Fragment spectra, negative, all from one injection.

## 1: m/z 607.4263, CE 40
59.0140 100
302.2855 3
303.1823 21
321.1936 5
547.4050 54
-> Precursor loses C2H4O2 to 547.4050. No formula scored well. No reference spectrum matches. tR 922 s.

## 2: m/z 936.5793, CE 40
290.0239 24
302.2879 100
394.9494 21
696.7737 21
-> Best ion formula, uncertain: C54H83NO10P-. A better scan would help confirm this. tR 923 s.

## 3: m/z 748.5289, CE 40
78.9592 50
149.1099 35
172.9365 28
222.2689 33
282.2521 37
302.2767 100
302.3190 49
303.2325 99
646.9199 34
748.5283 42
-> Best ion formula, uncertain: C43H75NO7P-. A better scan would help confirm this. tR 923 s.

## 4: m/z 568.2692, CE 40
78.9593 79 O3P-
152.9964 100 C3H6O5P-
302.2669 33
302.3068 55
481.2377 30 C25H38O7P- loss of C3H5NO2
-> Likely the lipid LPS 22:6 (C28H44NO9P, [M-H]-). tR 925 s.

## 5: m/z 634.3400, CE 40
78.9595 50 O3P-
152.9966 100 C3H6O5P-
171.9182 52
208.7769 52
283.2651 62 C18H35O2-
302.2918 97
-> Best ion formula, uncertain: C30H53NO11P-. Likely class: Glycerophospholipids. A better scan would help confirm this. The spectrum may be mixed. tR 926 s.

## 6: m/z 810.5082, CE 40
77.1080 38
78.9592 53 O3P-
100.9495 42
255.2350 49
302.2754 84
303.2327 69
327.2328 100 C22H31O2-
422.4860 43
810.5079 67 C47H73NO8P- (precursor)
-> A weak lead: PE 42:10, C47H74NO8P, [M-H]-. tR 927 s.

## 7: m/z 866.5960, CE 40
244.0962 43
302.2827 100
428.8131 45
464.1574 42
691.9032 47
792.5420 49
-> Best ion formula, uncertain: C48H85NO10P-. A better scan would help confirm this. tR 928 s.

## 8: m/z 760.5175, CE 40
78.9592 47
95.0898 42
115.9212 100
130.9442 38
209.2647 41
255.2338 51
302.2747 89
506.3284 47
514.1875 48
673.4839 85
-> Best ion formula, uncertain: C40H75NO10P-. A better scan would help confirm this. The spectrum may be mixed. tR 930 s.

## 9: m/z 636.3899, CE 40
113.0249 70 C5H5O3-
145.0519 53 C6H9O4-
283.2643 76 C18H35O2-
302.3050 100
-> Ion formula C31H59NO10P-; adduct and structure open. A better scan would help confirm this. tR 930 s.

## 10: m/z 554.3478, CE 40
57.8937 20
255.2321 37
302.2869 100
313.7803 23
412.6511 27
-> Ion formula C26H53NO9P-; adduct and structure open. tR 930 s.

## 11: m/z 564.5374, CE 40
78.9594 11
237.2229 12 C16H29O-
263.2375 12
265.2552 26 C18H33O-
282.2802 9 C18H36NO-
283.2659 9 C18H35O2-
302.2783 11
302.3101 10
308.2963 63 C20H38NO-
345.7862 8
458.9188 8
464.3157 16
534.5279 10 C35H68NO2- loss of CH2O
564.5372 100 C36H70NO3- (precursor)
-> A weak lead: Cer 36:1;O2, C36H71NO3, [M-H]-. tR 931 s.

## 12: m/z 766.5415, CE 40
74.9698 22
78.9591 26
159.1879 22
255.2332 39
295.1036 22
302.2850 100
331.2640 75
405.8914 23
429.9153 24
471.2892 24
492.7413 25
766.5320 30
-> Ion formula C43H77NO8P-; adduct and structure open. tR 932 s.

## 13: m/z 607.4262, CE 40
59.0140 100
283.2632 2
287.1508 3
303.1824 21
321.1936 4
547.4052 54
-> Precursor loses C2H4O2 to 547.4052. Tentative formulas, best first: C32H63O8S- (score 0.87, explains 80%). If C32H63O8S-: main product ions: 547.4052 C30H59O6S-, 321.1936 C15H29O7-, 303.1824 C15H27O6-, 59.0140 C2H3O2-. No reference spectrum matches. tR 933 s.

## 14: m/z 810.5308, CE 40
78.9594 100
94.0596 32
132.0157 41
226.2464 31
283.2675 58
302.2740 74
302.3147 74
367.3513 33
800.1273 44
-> Best ion formula, uncertain: C44H77NO10P-. Much of the strong signal is not assigned to this ion. tR 933 s.

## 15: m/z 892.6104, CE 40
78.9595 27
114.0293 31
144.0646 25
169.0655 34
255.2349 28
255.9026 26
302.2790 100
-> Best ion formula, uncertain: C50H87NO10P-. A better scan would help confirm this. Much of the strong signal is not assigned to this ion. tR 934 s.

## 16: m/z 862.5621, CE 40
78.9593 49 O3P-
142.8301 52
253.2179 79 C16H29O2-
302.3070 100 C18H40NO2-
327.2327 46 C22H31O2-
418.7717 48
-> A weak lead: PE 42:7, C47H80NO8P, [M+HCOO]-. tR 934 s.

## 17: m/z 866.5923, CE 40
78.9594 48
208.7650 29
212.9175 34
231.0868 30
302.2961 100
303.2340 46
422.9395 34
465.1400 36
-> Best ion formula, uncertain: C48H85NO10P-. A better scan would help confirm this. tR 935 s.

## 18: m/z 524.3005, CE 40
78.9593 56 O3P-
96.9698 4 H2O4P-
106.0135 3
149.1147 2
150.9803 3
152.9964 100 C3H6O5P-
153.9482 2
171.0079 3
223.2658 3
294.9475 3
302.2970 10
437.2002 4
437.2678 54 C21H42O7P- loss of C3H5NO2
524.2959 7 C24H47NO9P- (precursor)
-> Likely the lipid LPS 18:0 (C24H48NO9P, [M-H]-). tR 936 s.

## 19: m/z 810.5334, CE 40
76.0458 23
78.9591 83 O3P-
114.8913 27
152.9969 35 C3H6O5P-
157.0558 30
283.2653 49 C18H35O2-
302.2812 100
723.4878 32
-> Ion formula C44H77NO10P-; adduct and structure open. Likely class: Glycerophospholipids. tR 936 s.

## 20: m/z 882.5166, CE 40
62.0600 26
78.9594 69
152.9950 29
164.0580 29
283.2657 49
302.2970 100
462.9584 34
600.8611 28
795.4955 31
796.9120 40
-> Best ion formula, uncertain: C46H77NO13P-. A better scan would help confirm this. tR 936 s.

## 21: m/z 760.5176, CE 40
78.9594 91 O3P-
85.0570 35
152.9971 85 C3H6O5P-
255.2335 100 C16H31O2-
302.3111 57
315.3345 41
391.2279 38 C26H31O3-
439.7722 39
519.6747 38
673.4895 50
720.6773 38
-> C40H75NO10P-; most likely C40H76NO10P as [M-H]-. No structure assigned. Likely class: Glycerophospholipids. A better scan would help confirm this. tR 936 s.

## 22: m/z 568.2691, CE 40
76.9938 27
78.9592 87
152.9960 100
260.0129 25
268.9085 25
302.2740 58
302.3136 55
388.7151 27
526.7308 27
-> A weak lead: LPS 22:6, C28H44NO9P, [M-H]-. tR 936 s.

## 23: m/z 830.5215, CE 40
78.9591 48 O3P-
267.2372 40
281.2477 52 C16H32F3-
302.2769 100
360.9952 37
552.9537 34
-> Best ion formula, uncertain: C41H76F3NO10P-. Another ion of the same compound would help confirm this. tR 937 s.

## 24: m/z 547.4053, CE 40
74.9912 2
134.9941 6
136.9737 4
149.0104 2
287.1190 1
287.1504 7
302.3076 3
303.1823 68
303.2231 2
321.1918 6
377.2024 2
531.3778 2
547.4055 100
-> Tentative formulas, best first: C30H59O6S- (score 0.52, explains 55%). If right, neutral C30H60O6S, [M-H]-. If C30H59O6S-: fragments: 303.1823 C15H27O6-, 287.1504 C14H23O6-, 134.9941 C3H3O6-. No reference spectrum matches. tR 938 s.

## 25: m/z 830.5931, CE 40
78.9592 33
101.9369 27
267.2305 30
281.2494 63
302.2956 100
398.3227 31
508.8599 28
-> Best ion formula, uncertain: C45H85NO10P-. tR 941 s.

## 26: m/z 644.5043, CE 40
53.9165 15
78.9594 100 O3P-
96.9695 20 H2O4P-
142.0694 16
146.0379 18
302.3072 42 C18H40NO2-
315.3030 14
393.4285 16
460.1925 16
644.5026 33 C36H71NO6P- (precursor)
-> C36H71NO6P-; most likely C36H72NO6P as [M-H]-. No structure assigned. Likely class: Sphingolipids. tR 941 s.

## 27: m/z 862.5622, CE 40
78.9591 51 O3P-
80.8866 29
96.9603 40
165.9852 25
253.2189 100 C16H29O2-
302.2711 61 C17H36NO3-
302.3098 55
327.2334 76 C22H31O2-
386.1100 30
762.8665 30
788.5323 58
-> C48H81NO10P-; most likely C46H78NO8P as [M+CH3COO]-. No structure assigned. Likely class: Glycerophospholipids. tR 941 s.

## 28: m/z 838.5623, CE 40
78.9594 100 O3P-
152.9961 58 C3H6O5P-
273.1288 16 C20H17O-
283.2660 82 C18H35O2-
302.2756 46
302.3159 27
419.2610 18 C28H35O3-
557.3096 19
751.5236 35
-> Best ion formula, uncertain: C46H81NO10P-. A better scan would help confirm this. tR 942 s.

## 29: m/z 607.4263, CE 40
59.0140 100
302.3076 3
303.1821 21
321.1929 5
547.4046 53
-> Precursor loses C2H4O2 to 547.4046. No formula scored well. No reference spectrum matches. tR 943 s.

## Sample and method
Mass spectrometer: Thermo Q Exactive HF hybrid Orbitrap
Run type: pooled QC
Sample: chromatography: Reversed phase; Thermo Hypersil GOLD aQ (100 x 2.1mm,1.9um); material: Brain cortex
Dataset: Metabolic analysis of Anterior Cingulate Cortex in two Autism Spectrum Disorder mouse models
